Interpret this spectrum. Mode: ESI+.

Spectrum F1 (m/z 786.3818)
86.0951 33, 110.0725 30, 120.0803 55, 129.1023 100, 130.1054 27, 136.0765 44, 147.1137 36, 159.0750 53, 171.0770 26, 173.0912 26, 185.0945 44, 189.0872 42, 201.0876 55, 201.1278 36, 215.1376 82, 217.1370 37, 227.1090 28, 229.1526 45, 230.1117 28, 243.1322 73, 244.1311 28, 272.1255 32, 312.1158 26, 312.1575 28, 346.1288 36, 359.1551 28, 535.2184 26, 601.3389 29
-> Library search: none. Formula: undetermined. Small ions: 173.0912 C7H13N2O3+, 136.0765 C8H10NO+, 129.1023 C6H13N2O+, 120.0803 C8H10N+. Possible markers: 136.0765 (tyrosine immonium), 120.0803 (phenylalanine immonium). Observed at 246 s.

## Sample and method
Organisms in the study include: Staphylococcus aureus, Staphylococcus haemolyticus, Acinetobacter pittii, Pantoea conspicua
Instrument: maXis
Extract: 50% methanol
Method: C18 reversed phase, positive mode, maXis Impact
Material: bacterial isolate extract
Study: Metabolome vs Metagenome Project
MassIVE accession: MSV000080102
